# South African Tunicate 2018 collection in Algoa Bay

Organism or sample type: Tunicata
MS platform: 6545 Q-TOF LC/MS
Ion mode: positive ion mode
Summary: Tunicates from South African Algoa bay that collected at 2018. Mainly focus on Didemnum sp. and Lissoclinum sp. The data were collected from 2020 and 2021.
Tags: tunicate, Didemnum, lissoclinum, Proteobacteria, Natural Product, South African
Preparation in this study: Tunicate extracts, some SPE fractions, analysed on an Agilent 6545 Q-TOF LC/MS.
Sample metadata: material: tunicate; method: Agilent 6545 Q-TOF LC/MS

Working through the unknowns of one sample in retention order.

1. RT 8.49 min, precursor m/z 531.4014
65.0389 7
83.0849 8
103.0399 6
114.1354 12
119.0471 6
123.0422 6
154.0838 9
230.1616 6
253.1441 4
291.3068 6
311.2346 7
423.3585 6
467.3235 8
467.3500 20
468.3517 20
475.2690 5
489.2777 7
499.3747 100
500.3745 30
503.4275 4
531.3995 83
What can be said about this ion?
Neutral losses: CH4O to 499.3747. Small ions: 83.0849 C6H11+, 65.0389 C5H5+.

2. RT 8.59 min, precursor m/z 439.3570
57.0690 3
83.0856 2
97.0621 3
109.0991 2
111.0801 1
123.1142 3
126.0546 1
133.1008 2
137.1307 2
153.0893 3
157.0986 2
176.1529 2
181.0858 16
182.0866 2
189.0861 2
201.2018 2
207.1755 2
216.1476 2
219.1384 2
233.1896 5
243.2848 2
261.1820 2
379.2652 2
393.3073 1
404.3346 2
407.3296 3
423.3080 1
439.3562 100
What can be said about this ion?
Best ion formula, uncertain: C30H47O2+.

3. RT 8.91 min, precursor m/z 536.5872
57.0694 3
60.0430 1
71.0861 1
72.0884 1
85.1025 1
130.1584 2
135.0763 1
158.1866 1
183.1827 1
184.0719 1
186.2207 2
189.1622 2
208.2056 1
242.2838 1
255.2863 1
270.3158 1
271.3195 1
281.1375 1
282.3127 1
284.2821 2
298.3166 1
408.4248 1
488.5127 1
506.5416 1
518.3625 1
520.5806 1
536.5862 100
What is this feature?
Small ions: 130.1584 C8H20N+, 71.0861 C5H11+, 57.0694 C4H9+.

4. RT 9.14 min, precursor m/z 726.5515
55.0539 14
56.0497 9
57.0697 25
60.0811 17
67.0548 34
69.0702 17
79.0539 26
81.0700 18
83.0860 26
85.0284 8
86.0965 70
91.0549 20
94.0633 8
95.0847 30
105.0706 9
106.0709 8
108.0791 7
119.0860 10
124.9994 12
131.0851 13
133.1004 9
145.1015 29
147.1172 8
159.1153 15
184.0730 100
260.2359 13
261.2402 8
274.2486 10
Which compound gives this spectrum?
Small ions: 147.1172 C11H15+, 145.1015 C11H13+, 133.1004 C10H13+, 131.0851 C10H11+, 119.0860 C9H11+, 105.0706 C8H9+, 95.0847 C7H11+, 91.0549 C7H7+, 86.0965 C5H12N+, 85.0284 C4H5O2+, 83.0860 C6H11+, 81.0700 C6H9+, 79.0539 C6H7+, 69.0702 C5H9+, 67.0548 C5H7+, 60.0811 C3H10N+, 57.0697 C4H9+, 56.0497 C3H6N+, 55.0539 C4H7+.

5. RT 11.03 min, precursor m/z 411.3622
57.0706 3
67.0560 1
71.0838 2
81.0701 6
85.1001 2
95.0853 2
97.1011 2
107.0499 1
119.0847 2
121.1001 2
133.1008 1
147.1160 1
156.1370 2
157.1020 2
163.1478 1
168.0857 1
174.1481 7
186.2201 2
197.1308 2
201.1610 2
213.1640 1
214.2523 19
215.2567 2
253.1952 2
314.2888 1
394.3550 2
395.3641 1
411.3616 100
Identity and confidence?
Best ion formula, uncertain: C29H47O+.

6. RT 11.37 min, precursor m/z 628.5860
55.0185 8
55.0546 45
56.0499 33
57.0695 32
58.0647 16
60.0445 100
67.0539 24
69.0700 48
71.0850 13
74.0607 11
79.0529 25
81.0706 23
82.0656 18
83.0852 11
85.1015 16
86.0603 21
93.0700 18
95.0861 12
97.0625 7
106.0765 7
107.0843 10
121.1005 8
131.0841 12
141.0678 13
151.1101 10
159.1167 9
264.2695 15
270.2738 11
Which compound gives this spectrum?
Tentatively the lipid Cer 38:0;O4 (C38H77NO5, [M+H]+). A better scan would help confirm this.
Annotated peaks: 264.2695 C18H34N+ | 159.1167 C12H15+ | 121.1005 C9H13+ | 95.0861 C7H11+ | 93.0700 C7H9+ | 86.0603 C4H8NO+ | 85.1015 C6H13+ | 83.0852 C6H11+ | 82.0656 C5H8N+ | 81.0706 C6H9+ | 74.0607 C3H8NO+ | 71.0850 C5H11+ | 69.0700 C5H9+ | 67.0539 C5H7+ | 60.0445 C2H6NO+ | 58.0647 C3H8N+ | 57.0695 C4H9+ | 56.0499 C3H6N+ | 55.0546 C4H7+ | 55.0185 C3H3O+

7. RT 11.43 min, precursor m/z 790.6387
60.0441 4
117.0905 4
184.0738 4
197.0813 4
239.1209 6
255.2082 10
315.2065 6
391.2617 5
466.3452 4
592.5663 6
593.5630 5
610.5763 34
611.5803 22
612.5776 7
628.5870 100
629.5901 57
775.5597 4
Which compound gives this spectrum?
Probably HexCer 38:0;O4, C44H87NO10, as [M+H]+.
Annotated peaks: 628.5870 C38H78NO5+ | 610.5763 C38H76NO4+ | 593.5630 C42H73O+ | 592.5663 C38H74NO3+ | 391.2617 C27H35O2+ | 197.0813 C10H13O4+ | 117.0905 C6H13O2+ | 60.0441 C2H6NO+

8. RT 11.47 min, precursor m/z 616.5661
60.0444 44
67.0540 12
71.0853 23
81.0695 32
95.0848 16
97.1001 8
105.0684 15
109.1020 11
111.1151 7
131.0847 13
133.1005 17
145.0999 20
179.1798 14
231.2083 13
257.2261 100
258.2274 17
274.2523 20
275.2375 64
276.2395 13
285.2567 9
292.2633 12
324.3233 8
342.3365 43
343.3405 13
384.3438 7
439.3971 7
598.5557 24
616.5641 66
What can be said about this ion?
Best ion formula, uncertain: C40H74NO3+.
Annotated peaks: 616.5641 precursor | 598.5557 C40H72NO2+ loss of H2O | 342.3365 C21H44NO2+ | 292.2633 C19H34NO+ | 285.2567 C21H33+ | 275.2375 C19H31O+ | 274.2523 C19H32N+ | 257.2261 C19H29+ | 179.1798 C13H23+ | 133.1005 C10H13+ | 131.0847 C10H11+ | 109.1020 C8H13+ | 95.0848 C7H11+ | 81.0695 C6H9+ | 71.0853 C5H11+ | 67.0540 C5H7+ | 60.0444 C2H6NO+

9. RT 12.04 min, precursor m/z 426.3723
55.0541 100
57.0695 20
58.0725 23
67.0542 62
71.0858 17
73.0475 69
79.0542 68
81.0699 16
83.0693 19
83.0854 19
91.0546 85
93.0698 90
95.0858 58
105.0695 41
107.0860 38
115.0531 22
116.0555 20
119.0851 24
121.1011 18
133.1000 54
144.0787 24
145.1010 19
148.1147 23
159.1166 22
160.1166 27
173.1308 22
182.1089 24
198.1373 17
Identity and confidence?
Tentative formulas, best first: C29H48NO+ 0.44. Small ions: 159.1166 C12H15+, 145.1010 C11H13+, 121.1011 C9H13+, 119.0851 C9H11+, 107.0860 C8H11+, 105.0695 C8H9+, 95.0858 C7H11+, 93.0698 C7H9+, 91.0546 C7H7+, 83.0854 C6H11+, 81.0699 C6H9+, 79.0542 C6H7+, 71.0858 C5H11+, 67.0542 C5H7+, 57.0695 C4H9+, 55.0541 C4H7+.

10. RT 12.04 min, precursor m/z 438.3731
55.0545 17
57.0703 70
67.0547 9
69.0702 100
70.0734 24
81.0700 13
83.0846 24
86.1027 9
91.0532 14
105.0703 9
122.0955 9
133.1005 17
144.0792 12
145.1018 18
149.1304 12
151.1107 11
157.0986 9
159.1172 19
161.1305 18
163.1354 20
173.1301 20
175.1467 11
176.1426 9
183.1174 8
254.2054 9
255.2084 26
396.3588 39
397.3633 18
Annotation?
Small ions: 159.1172 C12H15+, 145.1018 C11H13+, 133.1005 C10H13+, 122.0955 C8H12N+, 105.0703 C8H9+, 83.0846 C6H11+, 81.0700 C6H9+, 69.0702 C5H9+, 67.0547 C5H7+, 57.0703 C4H9+, 55.0545 C4H7+.

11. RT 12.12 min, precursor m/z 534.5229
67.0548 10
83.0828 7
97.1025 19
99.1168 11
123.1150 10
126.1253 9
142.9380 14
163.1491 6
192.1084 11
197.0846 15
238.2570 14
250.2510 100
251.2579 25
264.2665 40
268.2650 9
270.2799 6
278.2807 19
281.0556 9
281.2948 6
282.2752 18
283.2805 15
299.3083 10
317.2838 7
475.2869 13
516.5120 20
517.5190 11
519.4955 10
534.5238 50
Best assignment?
Best ion formula, uncertain: C35H68NO2+. A better scan would help confirm this.

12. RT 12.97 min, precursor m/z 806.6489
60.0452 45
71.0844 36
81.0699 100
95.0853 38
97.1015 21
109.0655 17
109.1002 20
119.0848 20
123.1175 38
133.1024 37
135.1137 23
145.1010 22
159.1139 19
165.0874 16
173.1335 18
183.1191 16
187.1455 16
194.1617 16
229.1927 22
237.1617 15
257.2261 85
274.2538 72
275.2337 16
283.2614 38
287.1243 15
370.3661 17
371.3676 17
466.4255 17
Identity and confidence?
Small ions: 145.1010 C11H13+, 123.1175 C9H15+, 119.0848 C9H11+, 109.1002 C8H13+, 109.0655 C7H9O+, 97.1015 C7H13+, 95.0853 C7H11+, 81.0699 C6H9+, 60.0452 C2H6NO+.

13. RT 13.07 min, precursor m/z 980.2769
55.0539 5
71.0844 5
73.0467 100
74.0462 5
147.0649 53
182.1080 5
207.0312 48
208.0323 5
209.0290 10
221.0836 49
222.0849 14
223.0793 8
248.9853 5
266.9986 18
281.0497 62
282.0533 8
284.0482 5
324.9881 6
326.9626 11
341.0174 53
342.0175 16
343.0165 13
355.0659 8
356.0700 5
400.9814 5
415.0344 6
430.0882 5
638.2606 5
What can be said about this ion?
Likely siloxane background ion.

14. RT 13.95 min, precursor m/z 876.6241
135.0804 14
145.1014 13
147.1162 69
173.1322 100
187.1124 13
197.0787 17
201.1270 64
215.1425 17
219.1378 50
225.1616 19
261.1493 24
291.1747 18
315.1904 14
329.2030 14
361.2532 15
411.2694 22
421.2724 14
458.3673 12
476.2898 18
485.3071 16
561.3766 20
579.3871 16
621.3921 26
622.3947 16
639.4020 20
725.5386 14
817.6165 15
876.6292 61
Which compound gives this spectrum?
Small ions: 173.1322 C13H17+, 147.1162 C11H15+, 145.1014 C11H13+, 135.0804 C9H11O+.

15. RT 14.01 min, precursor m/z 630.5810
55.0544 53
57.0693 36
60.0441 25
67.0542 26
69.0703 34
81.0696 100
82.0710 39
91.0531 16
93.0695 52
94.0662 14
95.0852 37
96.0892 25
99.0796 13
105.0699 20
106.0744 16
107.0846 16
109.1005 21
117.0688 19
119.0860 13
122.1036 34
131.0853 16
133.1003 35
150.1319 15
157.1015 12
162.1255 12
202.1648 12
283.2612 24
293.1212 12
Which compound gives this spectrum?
Tentative formulas, best first: C41H76NO3+ 0.70. Assuming C41H76NO3+: fragment formulas: 157.1015 C12H13+, 133.1003 C10H13+, 131.0853 C10H11+, 119.0860 C9H11+, 109.1005 C8H13+, 107.0846 C8H11+, 105.0699 C8H9+, 99.0796 C6H11O+, 95.0852 C7H11+, 93.0695 C7H9+, 81.0696 C6H9+, 69.0703 C5H9+, 67.0542 C5H7+, 60.0441 C2H6NO+, 57.0693 C4H9+, 55.0544 C4H7+.
